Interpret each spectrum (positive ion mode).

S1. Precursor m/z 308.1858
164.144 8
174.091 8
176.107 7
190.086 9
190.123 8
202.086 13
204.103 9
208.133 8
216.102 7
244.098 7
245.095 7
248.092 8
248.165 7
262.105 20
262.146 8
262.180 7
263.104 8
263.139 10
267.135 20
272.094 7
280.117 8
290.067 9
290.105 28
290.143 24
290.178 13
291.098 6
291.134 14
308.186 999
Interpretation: Likely formula C17H25NO4 ([M+H]+, ion C17H26NO4+). RT = 157 s

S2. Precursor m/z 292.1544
96.081 7 C6H10N+
160.075 8 C10H10NO+
162.092 9 C10H12NO+
174.091 9 C11H12NO+
174.127 9 C12H16N+
176.069 7
178.087 8 C10H12NO2+
192.102 8 C11H14NO2+
202.087 8 C12H12NO2+ (C4H10O2 lost)
204.102 14 C12H14NO2+ (C4H8O2 lost)
218.118 7 C13H16NO2+ (C3H6O2 lost)
228.103 9 C14H14NO2+ (C2H8O2 lost)
228.138 9 C15H18NO+ (CH2O2 + H2O lost)
230.154 15 C15H20NO+ (CH2O3 lost)
232.133 14 C14H18NO2+ (C2H4O2 lost)
246.114 17 C14H16NO3+ (C2H6O lost)
246.149 19 C15H20NO2+ (CH2O2 lost)
248.175 11
251.140 12
256.100 8
264.125 11
274.079 7
274.104 32
274.146 33
274.182 9
275.105 13
275.140 13
292.155 999 precursor
Interpretation: Likely formula C16H21NO4 ([M+H]+, ion C16H22NO4+). (p = 0.76). RT = 152 s.
Candidates for C16H21NO4 [M+H]+, with the chance of each: 4-cyano-4-(3,4-dimethoxyphenyl)-5-methylhexanoic acid, COc1ccc(C(C#N)(CCC(=O)O)C(C)C)cc1OC 13%; none of these 87%

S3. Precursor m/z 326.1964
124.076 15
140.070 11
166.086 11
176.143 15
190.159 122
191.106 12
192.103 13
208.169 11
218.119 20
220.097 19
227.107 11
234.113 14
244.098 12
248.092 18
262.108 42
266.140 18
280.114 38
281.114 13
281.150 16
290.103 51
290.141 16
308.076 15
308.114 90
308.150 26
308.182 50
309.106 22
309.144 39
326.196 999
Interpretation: Probably not a sample metabolite as such: calcium adduct ion, CaC11H32N3O5+. (p = 0.65). RT = 159 s

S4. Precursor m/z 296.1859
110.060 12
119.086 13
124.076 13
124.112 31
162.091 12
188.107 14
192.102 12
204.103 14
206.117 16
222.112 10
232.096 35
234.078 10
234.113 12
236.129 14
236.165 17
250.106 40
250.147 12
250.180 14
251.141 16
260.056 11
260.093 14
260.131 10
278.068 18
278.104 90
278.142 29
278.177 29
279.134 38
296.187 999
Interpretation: Ion formula probably C16H26NO4+. RT = 156 s

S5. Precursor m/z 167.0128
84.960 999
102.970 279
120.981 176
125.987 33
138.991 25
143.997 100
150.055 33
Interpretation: Likely inorganic or metal-containing ion. (p = 0.80). RT = 164 s

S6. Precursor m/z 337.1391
124.076 179 C7H10NO+
157.101 141 C12H13+
159.080 126 C11H11O+
187.075 167 C12H11O2+
201.091 168 C13H13O2+
204.102 151 C12H14NO2+
205.086 145 C12H13O3+
226.082 168
232.097 193 C13H14NO3+
247.097 141 C14H15O4+ (C2H6N2O2 lost)
250.108 125 C13H16NO4+ (C3H5NO2 lost)
257.083 127
257.118 149
261.083 138
275.095 342
275.132 167
276.088 178 C14H14NO5+ (C2H7NO lost)
277.118 124 C14H17N2O4+ (C2H4O2 lost)
293.111 392
293.151 184 C15H21N2O4+ (CO2 lost)
298.129 157 C14H20NO6+ (C2HN lost)
303.094 237
303.130 176
304.120 162
321.108 999 C15H17N2O6+ (CH4 lost)
321.145 734
322.093 146
322.131 311
Interpretation: Ion formula probably C16H21N2O6+. A better scan would help confirm this. (p = 0.79). RT = 153 s

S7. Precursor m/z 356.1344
124.076 159 C7H10NO+
175.076 157 C11H11O2+
189.091 177 C12H13O2+
201.091 204 C13H13O2+
203.107 215 C13H15O2+
205.086 169 C12H13O3+
229.086 191 C14H13O3+
274.109 232
275.092 338 C15H15O5+ (CH7NO3 lost)
278.103 198 C14H16NO5+ (C2H6O3 lost)
292.083 268
292.119 409 C15H18NO5+ (CH2O2 + H2O lost)
293.106 302
302.106 169
303.087 226 C16H15O6+ (2 H2O + NH3 lost)
303.124 182
310.093 202
310.131 241
320.078 235
320.115 494
321.099 608
321.136 280
338.087 300
338.125 999 C16H20NO7+ (H2O lost)
338.158 238
339.108 697 C16H19O8+ (NH3 lost)
339.151 192
356.136 522 precursor
Interpretation: Ion formula probably C16H22NO8+. (p = 0.53). RT = 168 s

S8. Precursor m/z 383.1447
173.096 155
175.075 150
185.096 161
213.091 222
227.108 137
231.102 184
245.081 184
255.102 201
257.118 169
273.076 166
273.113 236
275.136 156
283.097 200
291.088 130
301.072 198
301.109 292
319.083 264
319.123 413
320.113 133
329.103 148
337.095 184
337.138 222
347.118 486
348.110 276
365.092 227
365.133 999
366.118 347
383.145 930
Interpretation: Ion formula probably C17H23N2O8+. RT = 158 s

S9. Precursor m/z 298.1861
83.086 153 C6H11+
88.039 115
89.060 207 C4H9O2+
95.086 123 C7H11+
103.039 396 C4H7O3+
121.086 184 C5H13O3+
126.055 560
131.070 150 C6H11O3+
133.086 296 C6H13O3+
137.096 185 C9H13O+
168.102 513 C9H14NO2+
186.113 999 C9H16NO3+
193.160 122
207.124 314 C9H19O5+ (C3H9NO2 lost)
224.129 137
234.077 125
234.114 152
235.119 162 C10H19O6+ (C2H9NO lost)
238.108 107
252.087 136
252.124 117
253.129 559 C10H21O7+ (C2H7N lost)
262.108 175
280.083 241
280.119 340
280.156 165
280.191 641
281.115 174
Interpretation: The ion is C12H28NO7+. A better scan would help confirm this. (p = 0.94). RT = 150 s

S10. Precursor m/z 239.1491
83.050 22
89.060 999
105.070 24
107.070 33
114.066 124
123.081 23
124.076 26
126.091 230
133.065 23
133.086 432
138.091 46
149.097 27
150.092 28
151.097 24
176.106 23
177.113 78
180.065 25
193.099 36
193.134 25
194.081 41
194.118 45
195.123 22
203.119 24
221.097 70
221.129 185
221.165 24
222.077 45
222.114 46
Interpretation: By mass alone: 133.086 C6H13O3+, 126.091 C7H12NO+, 114.066 C4H8N3O+, 89.060 C4H9O2+. Possible markers: 133.086 (polyethylene glycol unit), 89.060 (polyethylene glycol unit). RT = 151 s

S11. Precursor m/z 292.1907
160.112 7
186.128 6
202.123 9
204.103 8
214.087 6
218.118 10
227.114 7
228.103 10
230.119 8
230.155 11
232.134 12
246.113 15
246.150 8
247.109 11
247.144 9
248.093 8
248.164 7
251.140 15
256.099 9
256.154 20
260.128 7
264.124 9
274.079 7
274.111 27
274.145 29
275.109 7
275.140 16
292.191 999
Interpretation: Ion formula probably C17H26NO3+. A better scan would help confirm this. RT = 163 s

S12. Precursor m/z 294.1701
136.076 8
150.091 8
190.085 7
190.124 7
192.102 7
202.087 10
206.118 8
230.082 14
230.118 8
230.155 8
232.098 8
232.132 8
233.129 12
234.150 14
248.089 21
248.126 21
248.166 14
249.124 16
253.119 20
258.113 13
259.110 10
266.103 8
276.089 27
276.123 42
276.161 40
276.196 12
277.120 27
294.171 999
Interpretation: Ion formula probably C16H24NO4+. RT = 157 s

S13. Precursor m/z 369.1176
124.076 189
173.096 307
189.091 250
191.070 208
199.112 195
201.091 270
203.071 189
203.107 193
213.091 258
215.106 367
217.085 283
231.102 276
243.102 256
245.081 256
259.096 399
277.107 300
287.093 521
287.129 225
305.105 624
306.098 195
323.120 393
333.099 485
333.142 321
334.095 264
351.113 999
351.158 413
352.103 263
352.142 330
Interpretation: Ion formula probably C17H21O9+. RT = 165 s

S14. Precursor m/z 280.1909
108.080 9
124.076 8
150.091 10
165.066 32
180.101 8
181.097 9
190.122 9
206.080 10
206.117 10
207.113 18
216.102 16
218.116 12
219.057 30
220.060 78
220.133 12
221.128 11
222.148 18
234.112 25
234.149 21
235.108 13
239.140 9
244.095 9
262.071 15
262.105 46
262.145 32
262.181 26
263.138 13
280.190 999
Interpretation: Ion formula probably C16H26NO3+. A better scan would help confirm this. RT = 164 s

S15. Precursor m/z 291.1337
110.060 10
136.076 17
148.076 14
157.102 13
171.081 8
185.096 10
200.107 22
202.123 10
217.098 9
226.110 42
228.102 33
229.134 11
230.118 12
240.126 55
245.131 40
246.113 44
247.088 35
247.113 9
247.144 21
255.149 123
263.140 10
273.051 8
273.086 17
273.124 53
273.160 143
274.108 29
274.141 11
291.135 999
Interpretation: Ion formula probably C15H19N2O4+. RT = 159 s

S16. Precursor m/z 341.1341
124.076 273 C7H10NO+
159.081 181 C11H11O+
173.097 170 C12H13O+
187.075 194 C12H11O2+
187.112 233 C13H15O+
189.091 241 C12H13O2+
203.107 219 C13H15O2+
213.091 170 C14H13O2+
215.107 197 C14H15O2+
217.087 196 C13H13O3+
231.101 321 C14H15O3+
234.113 180 C13H16NO3+
241.086 188
250.108 177 C13H16NO4+ (C2H5NO3 lost)
259.098 380
260.093 191 C14H14NO4+ (CH7NO3 lost)
263.096 188
277.111 422
278.103 321 C14H16NO5+ (CH5NO2 lost)
287.093 206
295.126 329
296.113 206 C14H18NO6+ (CH3NO lost)
305.109 411
306.096 317
323.122 999
323.161 231
324.107 353 C15H18NO7+ (NH3 lost)
341.134 845 precursor
Interpretation: The ion is C15H21N2O7+. (p = 0.95). RT = 163 s

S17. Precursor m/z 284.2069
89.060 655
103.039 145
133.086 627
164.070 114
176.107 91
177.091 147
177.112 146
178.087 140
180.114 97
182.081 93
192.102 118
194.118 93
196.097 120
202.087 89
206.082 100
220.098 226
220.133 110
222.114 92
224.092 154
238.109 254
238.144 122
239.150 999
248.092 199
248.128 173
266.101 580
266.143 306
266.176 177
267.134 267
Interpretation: The ion is C12H30NO6+. A better scan would help confirm this. RT = 151 s

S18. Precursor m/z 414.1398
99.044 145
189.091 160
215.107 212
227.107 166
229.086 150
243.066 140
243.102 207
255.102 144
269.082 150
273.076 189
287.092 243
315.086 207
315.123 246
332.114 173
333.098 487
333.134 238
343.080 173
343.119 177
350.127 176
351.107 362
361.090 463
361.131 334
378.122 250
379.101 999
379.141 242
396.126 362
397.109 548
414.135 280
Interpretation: Likely formula C18H20O10 ([M+NH4]+, ion C18H24NO10+). RT = 155 s

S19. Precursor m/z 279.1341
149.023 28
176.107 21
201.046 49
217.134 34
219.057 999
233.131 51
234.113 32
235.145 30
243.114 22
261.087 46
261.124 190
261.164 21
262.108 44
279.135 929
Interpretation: Ion formula probably C14H19N2O4+. A better scan would help confirm this. RT = 160 s

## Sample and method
Mass spectrometer: Q Exactive
Study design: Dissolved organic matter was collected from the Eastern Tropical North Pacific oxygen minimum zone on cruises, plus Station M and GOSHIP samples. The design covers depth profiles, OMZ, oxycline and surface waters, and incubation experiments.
Sample: method: C18 reverse phase, Q Exactive, positive ESI; run type: pooled QC
Dataset: Lab ETNP 2017 and 2018
